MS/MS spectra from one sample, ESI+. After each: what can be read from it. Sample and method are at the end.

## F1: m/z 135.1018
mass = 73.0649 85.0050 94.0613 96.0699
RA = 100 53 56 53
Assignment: Ion C6H15O3+, likely [M+H]+ of C6H14O3; structure open. Elutes at 93 s. Collision energy 30.

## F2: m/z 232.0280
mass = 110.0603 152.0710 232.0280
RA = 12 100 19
ann = [C6H8NO+ (loss of C2H2O4S)] [C8H10NO2+ (loss of SO3)] [precursor]
Assignment: [M+H]+ of C8H9NO5S, probably Paracetamol sulfate, CC(=O)Nc1ccc(OS(=O)(=O)O)cc1. Confidence 0.86. The spectrum may be mixed. Elutes at 96 s. Collision energy 30.
Ranked candidates for C8H9NO5S [M+H]+: 0.86 Paracetamol sulfate, CC(=O)Nc1ccc(OS(=O)(=O)O)cc1; 0.14 not listed

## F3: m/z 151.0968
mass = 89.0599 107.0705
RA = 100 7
ann = [C4H9O2+ (loss of C2H6O2)] [C4H11O3+ (loss of C2H4O)]
Assignment: Ion C6H15O4+, likely [M+H]+ of C6H14O4; structure open. Confidence 0.77. Elutes at 96 s. Collision energy 30.
Ranked candidates for C6H14O4 [M+H]+: 0.41 Triethylene glycol, OCCOCCOCCO; 0.59 not listed

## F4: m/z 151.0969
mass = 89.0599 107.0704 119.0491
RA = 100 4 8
ann = [C4H9O2+ (loss of C2H6O2)] [C4H11O3+ (loss of C2H4O)] -
Assignment: [M+H]+ of C6H14O4, probably Triethylene glycol, OCCOCCOCCO. Confidence 0.80. Elutes at 89 s. Collision energy 30.
Ranked candidates for C6H14O4 [M+H]+: 0.80 Triethylene glycol, OCCOCCOCCO; 0.20 not listed

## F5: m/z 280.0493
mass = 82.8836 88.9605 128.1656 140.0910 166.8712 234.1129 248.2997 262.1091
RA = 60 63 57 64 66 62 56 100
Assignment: Composition C9H14NO7S+; not identified further. Another ion of the same compound would help confirm this. Much of the strong signal is not assigned to this ion. Elutes at 97 s. Collision energy 30.

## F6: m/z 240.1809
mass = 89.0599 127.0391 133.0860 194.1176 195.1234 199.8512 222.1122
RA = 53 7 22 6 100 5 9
ann = [C4H9O2+ (loss of C6H17NO3)] - - - [C8H19O5+ (loss of C2H7N)] - -
Assignment: [M+NH4]+ of C10H22O5, probably 3,6,9,12-Tetraoxatetradecan-1-ol, CCOCCOCCOCCOCCO. Confidence 0.71. Elutes at 98 s. Collision energy 30.
Ranked candidates for C10H22O5 [M+NH4]+: 0.71 3,6,9,12-Tetraoxatetradecan-1-ol, CCOCCOCCOCCOCCO; 0.29 not listed

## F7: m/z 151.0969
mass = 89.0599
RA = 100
ann = [C4H9O2+ (loss of C2H6O2)]
Assignment: [M+H]+ of C6H14O4; a weak lead is Triethylene glycol, OCCOCCOCCO or something close to it. Likely class: Organooxygen compounds. Confidence 0.51. Elutes at 93 s. Collision energy 30.
Ranked candidates for C6H14O4 [M+H]+: 0.46 Triethylene glycol, OCCOCCOCCO; 0.54 not listed

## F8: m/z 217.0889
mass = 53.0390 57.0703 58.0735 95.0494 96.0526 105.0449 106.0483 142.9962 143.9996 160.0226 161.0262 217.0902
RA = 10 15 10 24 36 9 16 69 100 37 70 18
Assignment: Reads as magnesium adduct ion (MgC4H16N3O4Na+). Confidence 0.55. Elutes at 88 s. Collision energy 30.

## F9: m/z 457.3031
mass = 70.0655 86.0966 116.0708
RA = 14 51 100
ann = [C4H8N+] [C5H12N+] [C5H10NO2+]
Assignment: Composition C22H41N4O6+; not identified further. This scan alone may not settle the call. Confidence 0.97. Elutes at 98 s. Collision energy 30.
Ranked candidates for C11H20N2O3 [2M+H]+: 0.25 H-Ile-Pro-OH, CCC(C)C(N)C(=O)N1CCCC1C(=O)O; 0.11 Leucylproline, CC(C)CC(N)C(=O)N1CCCC1C(=O)O; 0.64 not listed

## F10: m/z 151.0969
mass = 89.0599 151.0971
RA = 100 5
ann = [C4H9O2+ (loss of C2H6O2)] [precursor]
Assignment: [M+H]+ of C6H14O4, probably Triethylene glycol, OCCOCCOCCO. Likely class: Organooxygen compounds. Confidence 0.77. Elutes at 100 s. Collision energy 30.
Ranked candidates for C6H14O4 [M+H]+: 0.77 Triethylene glycol, OCCOCCOCCO; 0.23 not listed

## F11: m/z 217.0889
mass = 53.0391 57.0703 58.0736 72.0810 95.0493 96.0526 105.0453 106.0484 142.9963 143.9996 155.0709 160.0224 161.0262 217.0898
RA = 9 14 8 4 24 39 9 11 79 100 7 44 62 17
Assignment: Reads as magnesium adduct ion (MgC4H16N3O4Na+). Confidence 0.55. Elutes at 94 s. Collision energy 30.

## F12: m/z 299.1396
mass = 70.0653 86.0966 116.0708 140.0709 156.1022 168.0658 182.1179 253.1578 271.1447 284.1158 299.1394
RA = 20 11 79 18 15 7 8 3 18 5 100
ann = [C4H8N+] [C5H12N+] [C5H10NO2+ (loss of C12H9NO)] [C7H10NO2+ (loss of C10H9NO)] [C8H14NO2+ (loss of C9H5NO)] [C8H10NO3+ (loss of C9H9N)] - - [C16H19N2O2+ (loss of CO)] - [precursor]
Assignment: Ion C17H19N2O3+, likely [M+H]+ of C17H18N2O3; structure open. Confidence 0.73. The spectrum may be mixed. Elutes at 102 s. Collision energy 30.

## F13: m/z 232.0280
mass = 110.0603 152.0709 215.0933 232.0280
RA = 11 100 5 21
ann = [C6H8NO+ (loss of C2H2O4S)] [C8H10NO2+ (loss of SO3)] - [precursor]
Assignment: [M+H]+ of C8H9NO5S, probably Paracetamol sulfate, CC(=O)Nc1ccc(OS(=O)(=O)O)cc1. Confidence 0.86. The spectrum may be mixed. Elutes at 93 s. Collision energy 30.
Ranked candidates for C8H9NO5S [M+H]+: 0.86 Paracetamol sulfate, CC(=O)Nc1ccc(OS(=O)(=O)O)cc1; 0.14 not listed

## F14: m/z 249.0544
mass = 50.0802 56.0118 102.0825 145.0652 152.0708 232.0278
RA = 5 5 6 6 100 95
ann = - - - - [C8H10NO2+ (loss of H3NO3S)] [C8H10NO5S+ (loss of NH3)]
Assignment: Ion formula probably C8H13N2O5S+. Confidence 0.89. Elutes at 97 s. Collision energy 30.
Ranked candidates for C8H9NO5S [M+NH4]+: 0.14 Paracetamol sulfate, CC(=O)Nc1ccc(OS(=O)(=O)O)cc1; 0.86 not listed

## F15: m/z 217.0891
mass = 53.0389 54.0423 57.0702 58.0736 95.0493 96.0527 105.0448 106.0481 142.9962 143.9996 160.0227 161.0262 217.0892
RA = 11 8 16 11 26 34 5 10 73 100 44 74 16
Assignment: Reads as magnesium adduct ion (MgC4H16N3O4Na+). Confidence 0.55. Elutes at 101 s. Collision energy 30.

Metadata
Organism or sample type: Homo sapiens
Mass spectrometer: Thermo Q Exactive Plus Orbitrap
Time: time point 13
Material: jejunum lumen supernatant
Method: HILIC, positive mode
This injection: factor: Time point 13
Data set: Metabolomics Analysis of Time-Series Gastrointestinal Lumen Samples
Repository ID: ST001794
